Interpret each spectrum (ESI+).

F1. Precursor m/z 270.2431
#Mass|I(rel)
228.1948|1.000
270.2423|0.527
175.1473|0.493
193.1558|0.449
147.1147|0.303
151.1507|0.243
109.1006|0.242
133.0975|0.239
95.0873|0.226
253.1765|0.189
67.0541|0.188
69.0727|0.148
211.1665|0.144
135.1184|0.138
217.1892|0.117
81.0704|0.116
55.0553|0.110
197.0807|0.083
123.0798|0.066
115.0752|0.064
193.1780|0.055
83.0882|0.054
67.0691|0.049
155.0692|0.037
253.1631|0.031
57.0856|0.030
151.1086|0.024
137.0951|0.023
Mass differences fit C3H6 to 228.1948. By mass alone: 109.1006 C8H13+, 81.0704 C6H9+, 67.0541 C5H7+, 55.0553 C4H7+. tR 199 s.

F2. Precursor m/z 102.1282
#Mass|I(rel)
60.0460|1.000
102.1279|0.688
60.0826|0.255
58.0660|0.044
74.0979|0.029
Best ion formula, uncertain: C6H16N+. Some main peaks are unassigned, so the spectrum may be mixed. tR 66 s.

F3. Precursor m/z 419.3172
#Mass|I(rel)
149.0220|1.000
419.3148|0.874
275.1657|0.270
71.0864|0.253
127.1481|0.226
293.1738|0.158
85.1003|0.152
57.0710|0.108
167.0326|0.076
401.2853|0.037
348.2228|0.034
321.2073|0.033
[M+H]+ of C26H42O4; probably Diisononyl phthalate, CC(C)CCCCCCOC(=O)c1ccccc1C(=O)OCCCCCCC(C)C or a near isomer. Likely class: Benzene and substituted derivatives. Confidence 0.76. tR 284 s.
Assigned peaks: 419.3148 C26H43O4+ (precursor) | 293.1738 C17H25O4+ | 275.1657 C17H23O3+ | 167.0326 C8H7O4+ | 149.0220 C8H5O3+ | 127.1481 C9H19+ | 85.1003 C6H13+ | 71.0864 C5H11+
Structure candidates for C26H42O4 [M+H]+, most likely first: Diisononyl phthalate, CC(C)CCCCCCOC(=O)c1ccccc1C(=O)OCCCCCCC(C)C: 0.76 | Bis(3,5,5-trimethylhexyl) phthalate, CC(CCOC(=O)c1ccccc1C(=O)OCCC(C)CC(C)(C)C)CC(C)(C)C: 0.08 | other: 0.16

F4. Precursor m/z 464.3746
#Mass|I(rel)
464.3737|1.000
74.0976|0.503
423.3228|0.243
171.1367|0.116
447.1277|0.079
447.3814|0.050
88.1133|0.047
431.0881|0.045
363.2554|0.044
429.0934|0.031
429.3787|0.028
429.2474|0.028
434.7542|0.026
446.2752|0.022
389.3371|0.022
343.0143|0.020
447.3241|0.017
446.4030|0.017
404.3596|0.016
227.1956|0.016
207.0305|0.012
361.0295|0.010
Best ion formula, uncertain: C28H50NO4+. This scan alone may not settle the call. tR 234 s.

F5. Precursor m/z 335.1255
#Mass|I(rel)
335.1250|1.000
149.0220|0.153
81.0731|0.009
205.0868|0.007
Best ion formula, uncertain: C19H20NaO4+. This scan alone may not settle the call. Confidence 0.67. tR 145 s.
Assigned peaks: 335.1250 C19H20NaO4+ (precursor) | 205.0868 C12H13O3+ | 149.0220 C8H5O3+

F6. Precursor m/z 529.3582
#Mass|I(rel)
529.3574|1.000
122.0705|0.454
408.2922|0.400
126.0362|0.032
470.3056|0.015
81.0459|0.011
Ion C30H49N4O2S+, likely [M]+ of C30H49N4O2S; structure open. Likely class: Diazines. Confidence 0.88. tR 149 s.
Assigned peaks: 529.3574 C30H49N4O2S+ (precursor) | 408.2922 C24H42NO2S+ | 126.0362 C6H8NS+ | 122.0705 C6H8N3+
Structure candidates for C30H49N4O2S [M]+, most likely first: CCCCCCCCC=CCCCCCCCC(=O)OCCc1sc[n+](Cc2cnc(C)nc2N)c1C (in silico): 0.14 | other: 0.86

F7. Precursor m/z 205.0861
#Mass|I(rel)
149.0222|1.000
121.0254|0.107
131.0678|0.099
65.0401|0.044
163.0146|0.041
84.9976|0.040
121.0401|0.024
Likely Monobutyl phthalate, CCCCOC(=O)c1ccccc1C(=O)O (C12H14O4, [M+H-H2O]+). Likely class: Benzene and substituted derivatives. This scan alone may not settle the call. Confidence 0.74. tR 66 s.
Assigned peaks: 149.0222 C8H5O3+ loss of C4H8
Structure candidates for C12H14O4 [M+H-H2O]+, most likely first: Monobutyl phthalate, CCCCOC(=O)c1ccccc1C(=O)O: 0.74 | other: 0.26

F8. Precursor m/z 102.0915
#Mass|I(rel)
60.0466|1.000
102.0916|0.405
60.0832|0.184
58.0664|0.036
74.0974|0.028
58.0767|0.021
Best ion formula, uncertain: C5H12NO+. Some main peaks are unassigned, so the spectrum may be mixed. tR 135 s.

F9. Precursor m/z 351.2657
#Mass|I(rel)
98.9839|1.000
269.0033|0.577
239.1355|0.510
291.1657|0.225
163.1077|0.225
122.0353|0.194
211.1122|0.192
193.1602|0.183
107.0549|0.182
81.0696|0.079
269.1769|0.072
Ion formula C18H40O4P+; adduct and structure open. This scan alone may not settle the call. tR 90 s.

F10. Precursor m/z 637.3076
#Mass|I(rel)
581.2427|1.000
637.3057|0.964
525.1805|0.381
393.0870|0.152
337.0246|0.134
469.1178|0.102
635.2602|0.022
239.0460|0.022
Best ion formula, uncertain: C33H51O8P2+. This ion alone may not settle the call. Confidence 0.76. tR 163 s.
Assigned peaks: 637.3057 C33H51O8P2+ (precursor) | 581.2427 C29H43O8P2+ loss of C4H8 | 525.1805 C25H35O8P2+ | 469.1178 C21H27O8P2+ | 393.0870 C15H23O8P2+

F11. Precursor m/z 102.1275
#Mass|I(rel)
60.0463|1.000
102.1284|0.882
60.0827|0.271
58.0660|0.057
Best ion formula, uncertain: C6H16N+. tR 82 s.

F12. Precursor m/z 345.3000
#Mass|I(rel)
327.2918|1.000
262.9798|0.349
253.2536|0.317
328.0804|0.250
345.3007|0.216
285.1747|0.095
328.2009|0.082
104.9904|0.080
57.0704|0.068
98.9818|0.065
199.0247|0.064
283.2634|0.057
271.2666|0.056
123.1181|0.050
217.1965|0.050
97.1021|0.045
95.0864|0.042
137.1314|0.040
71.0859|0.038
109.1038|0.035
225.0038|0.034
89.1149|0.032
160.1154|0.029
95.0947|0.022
Ion formula C20H41O4+; adduct and structure open. This scan alone may not settle the call. tR 199 s.

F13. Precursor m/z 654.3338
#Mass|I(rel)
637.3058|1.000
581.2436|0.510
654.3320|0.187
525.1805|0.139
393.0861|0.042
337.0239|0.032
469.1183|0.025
Tentatively CC(C)(C)c1ccc(OP2(=O)OCC3(CO2)COP(=O)(Oc2ccc(C(C)(C)C)cc2C(C)(C)C)OC3)c(C(C)(C)C)c1 (C33H50O8P2, [M+NH4]+). Confidence 0.63. tR 163 s.
Assigned peaks: 654.3320 C33H54NO8P2+ (precursor) | 637.3058 C33H51O8P2+ loss of NH3 | 581.2436 C29H43O8P2+ loss of C4H11N | 525.1805 C25H35O8P2+ | 393.0861 C15H23O8P2+
Structure candidates for C33H50O8P2 [M+NH4]+, most likely first: CC(C)(C)c1ccc(OP2(=O)OCC3(CO2)COP(=O)(Oc2ccc(C(C)(C)C)cc2C(C)(C)C)OC3)c(C(C)(C)C)c1: 0.63 | other: 0.37

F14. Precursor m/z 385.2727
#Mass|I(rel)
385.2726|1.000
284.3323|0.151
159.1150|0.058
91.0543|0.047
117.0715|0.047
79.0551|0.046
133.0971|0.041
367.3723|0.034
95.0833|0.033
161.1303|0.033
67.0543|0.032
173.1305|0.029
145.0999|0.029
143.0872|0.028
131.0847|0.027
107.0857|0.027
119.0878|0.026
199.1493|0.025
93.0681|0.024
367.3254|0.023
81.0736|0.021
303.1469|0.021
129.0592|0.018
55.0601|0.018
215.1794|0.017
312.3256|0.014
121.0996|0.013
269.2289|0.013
Best ion formula, uncertain: C25H37O3+. This scan alone may not settle the call. tR 284 s.

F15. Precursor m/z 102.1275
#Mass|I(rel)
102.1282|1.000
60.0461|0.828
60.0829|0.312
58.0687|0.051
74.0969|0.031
Best ion formula, uncertain: C6H16N+. tR 173 s.

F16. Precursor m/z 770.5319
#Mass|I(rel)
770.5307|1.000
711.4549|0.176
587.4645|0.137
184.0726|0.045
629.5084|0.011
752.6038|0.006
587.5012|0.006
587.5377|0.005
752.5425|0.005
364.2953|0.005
Best ion formula, uncertain: C40H78NNaO9P+. This ion alone may not settle the call. Confidence 0.74. tR 293 s.
Assigned peaks: 770.5307 C40H78NNaO9P+ (precursor) | 711.4549 C37H69NaO9P+ loss of C3H9N | 629.5084 C38H70NaO5+

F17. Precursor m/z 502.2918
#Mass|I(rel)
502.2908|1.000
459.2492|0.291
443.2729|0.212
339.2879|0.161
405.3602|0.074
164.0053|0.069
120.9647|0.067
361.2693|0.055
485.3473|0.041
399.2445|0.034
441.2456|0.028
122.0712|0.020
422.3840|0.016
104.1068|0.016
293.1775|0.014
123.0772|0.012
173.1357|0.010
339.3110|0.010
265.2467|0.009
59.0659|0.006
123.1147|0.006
Ion C23H46NNaO7P+, likely [M+Na]+ of C23H46NO7P; structure open. Likely class: Glycerophospholipids. This scan alone may not settle the call. Confidence 0.84. tR 103 s.
Assigned peaks: 502.2908 C23H46NNaO7P+ (precursor) | 459.2492 C21H41NaO7P+ loss of C2H5N | 361.2693 C21H38NaO3+ | 123.0772 C6H12NaO+ | 104.1068 C5H14NO+

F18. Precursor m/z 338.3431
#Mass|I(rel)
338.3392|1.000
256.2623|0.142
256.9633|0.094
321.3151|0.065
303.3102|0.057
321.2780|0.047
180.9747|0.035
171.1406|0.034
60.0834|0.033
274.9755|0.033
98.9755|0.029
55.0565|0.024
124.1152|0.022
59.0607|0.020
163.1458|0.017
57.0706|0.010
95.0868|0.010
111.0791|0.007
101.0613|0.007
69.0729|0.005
Best ion formula, uncertain: C22H44NO+. tR 264 s.

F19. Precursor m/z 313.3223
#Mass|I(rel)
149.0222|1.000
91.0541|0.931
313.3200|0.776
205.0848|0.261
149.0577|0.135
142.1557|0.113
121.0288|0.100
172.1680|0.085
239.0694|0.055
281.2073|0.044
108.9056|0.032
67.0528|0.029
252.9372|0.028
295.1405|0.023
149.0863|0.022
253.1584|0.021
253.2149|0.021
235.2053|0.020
Best ion formula, uncertain: C19H41N2O+. This scan alone may not settle the call. tR 82 s.

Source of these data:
Species: Homo sapiens
Dose: 200 uM
Medium: delipidated serum DMEM
Genotype: empty vector
Material: cells
Time: 24 h
Method: QTOF positive mode
Treatment: oleic acid
Strain: Huh7 Lok cell line
Project: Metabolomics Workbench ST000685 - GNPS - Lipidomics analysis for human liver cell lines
Keywords: Metabolomics Workbench, ST000685, MS analysis
